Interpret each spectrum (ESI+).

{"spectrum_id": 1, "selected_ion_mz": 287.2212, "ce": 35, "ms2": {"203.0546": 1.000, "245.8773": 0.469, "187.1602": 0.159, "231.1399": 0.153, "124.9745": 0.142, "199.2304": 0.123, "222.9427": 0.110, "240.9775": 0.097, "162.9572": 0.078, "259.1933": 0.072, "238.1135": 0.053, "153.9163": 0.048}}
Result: Tentative composition C16H31O4+. This scan alone may not settle the call. Much of the strong signal is not assigned to this ion. RT 437 s.

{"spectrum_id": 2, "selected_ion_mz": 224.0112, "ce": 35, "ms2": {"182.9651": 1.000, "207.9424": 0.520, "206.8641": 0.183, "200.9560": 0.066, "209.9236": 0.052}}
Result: Reads as inorganic or metal-containing ion. Confidence 0.65. RT 440 s.

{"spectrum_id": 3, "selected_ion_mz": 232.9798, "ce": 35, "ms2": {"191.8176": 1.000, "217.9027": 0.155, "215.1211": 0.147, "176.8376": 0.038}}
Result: Reads as inorganic or metal-containing ion. Confidence 0.65. RT 442 s.

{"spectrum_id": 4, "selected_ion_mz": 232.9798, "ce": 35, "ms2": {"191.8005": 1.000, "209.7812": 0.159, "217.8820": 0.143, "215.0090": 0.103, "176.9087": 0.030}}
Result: Reads as inorganic or metal-containing ion. This scan alone may not settle the call. Confidence 0.78. RT 446 s.

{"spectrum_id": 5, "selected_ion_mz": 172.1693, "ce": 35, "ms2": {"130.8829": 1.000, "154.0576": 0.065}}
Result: Tentative composition C10H22NO+. Much of the strong signal is not assigned to this ion. RT 450 s.

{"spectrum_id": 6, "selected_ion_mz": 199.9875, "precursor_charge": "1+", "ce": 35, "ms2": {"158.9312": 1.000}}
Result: Reads as inorganic or metal-containing ion. This scan alone may not settle the call. Confidence 0.78. RT 452 s.

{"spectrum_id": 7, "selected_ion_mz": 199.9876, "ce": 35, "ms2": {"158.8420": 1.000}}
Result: Reads as inorganic or metal-containing ion. Confidence 0.65. RT 456 s.

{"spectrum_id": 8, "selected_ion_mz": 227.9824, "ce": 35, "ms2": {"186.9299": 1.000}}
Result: Reads as inorganic or metal-containing ion. Confidence 0.65. RT 456 s.

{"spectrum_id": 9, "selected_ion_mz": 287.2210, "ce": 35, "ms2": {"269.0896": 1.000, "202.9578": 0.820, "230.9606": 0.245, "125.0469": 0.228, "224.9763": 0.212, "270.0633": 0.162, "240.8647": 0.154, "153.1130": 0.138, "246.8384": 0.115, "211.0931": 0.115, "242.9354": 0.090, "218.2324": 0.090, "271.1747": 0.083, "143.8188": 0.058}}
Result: Tentative composition C16H31O4+. This scan alone may not settle the call. Much of the strong signal is not assigned to this ion. RT 462 s.

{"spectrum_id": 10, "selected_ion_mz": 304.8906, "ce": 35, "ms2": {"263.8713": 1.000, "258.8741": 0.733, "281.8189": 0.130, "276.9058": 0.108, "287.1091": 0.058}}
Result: Reads as inorganic or metal-containing ion. Confidence 0.65. RT 463 s.

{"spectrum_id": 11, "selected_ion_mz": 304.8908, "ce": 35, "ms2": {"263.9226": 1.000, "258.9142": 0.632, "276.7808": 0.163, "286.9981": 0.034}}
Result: Reads as inorganic or metal-containing ion. Confidence 0.65. RT 465 s.

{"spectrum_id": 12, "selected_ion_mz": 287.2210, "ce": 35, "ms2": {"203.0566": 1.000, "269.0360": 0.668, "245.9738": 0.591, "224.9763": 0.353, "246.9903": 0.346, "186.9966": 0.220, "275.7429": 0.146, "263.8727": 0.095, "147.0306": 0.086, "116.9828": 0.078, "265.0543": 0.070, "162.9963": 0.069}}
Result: Tentative composition C16H31O4+. This scan alone may not settle the call. Much of the strong signal is not assigned to this ion. RT 469 s.

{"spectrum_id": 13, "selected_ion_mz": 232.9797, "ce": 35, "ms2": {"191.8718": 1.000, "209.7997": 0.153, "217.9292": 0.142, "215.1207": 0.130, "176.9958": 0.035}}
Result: Reads as inorganic or metal-containing ion. This scan alone may not settle the call. Confidence 0.78. The spectrum may be mixed. RT 472 s.

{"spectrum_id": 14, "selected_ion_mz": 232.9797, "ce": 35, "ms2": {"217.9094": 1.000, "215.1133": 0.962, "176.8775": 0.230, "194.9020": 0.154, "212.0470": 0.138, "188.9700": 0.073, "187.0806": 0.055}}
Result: Reads as inorganic or metal-containing ion. This scan alone may not settle the call. Confidence 0.78. RT 478 s.

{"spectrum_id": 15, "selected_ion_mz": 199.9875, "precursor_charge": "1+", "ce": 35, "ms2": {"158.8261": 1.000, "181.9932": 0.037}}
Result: Reads as inorganic or metal-containing ion. Confidence 0.65. The spectrum may be mixed. RT 481 s.

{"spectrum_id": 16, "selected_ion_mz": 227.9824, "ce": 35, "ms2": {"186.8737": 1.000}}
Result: Reads as inorganic or metal-containing ion. Confidence 0.65. RT 482 s.

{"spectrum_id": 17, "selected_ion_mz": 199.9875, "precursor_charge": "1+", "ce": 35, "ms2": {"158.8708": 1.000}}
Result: Reads as inorganic or metal-containing ion. Confidence 0.65. The spectrum may be mixed. RT 485 s.

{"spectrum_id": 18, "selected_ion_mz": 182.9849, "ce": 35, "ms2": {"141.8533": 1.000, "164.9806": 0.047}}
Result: Reads as inorganic or metal-containing ion. Confidence 0.65. The spectrum may be mixed. RT 488 s.

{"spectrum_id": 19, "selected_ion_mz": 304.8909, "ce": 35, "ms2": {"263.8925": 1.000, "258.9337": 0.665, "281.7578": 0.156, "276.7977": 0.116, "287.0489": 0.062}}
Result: Reads as inorganic or metal-containing ion. Confidence 0.65. RT 491 s.

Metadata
Listed for the study as a whole: Petroselinum crispum, blank sample
Mass spectrometer: LTQ-FT (Thermo Fisher Scientific)
Sample: tissue: root; organism: Petroselinum crispum; cultivar: Paramount
Study: LC-MS analysis of parsley
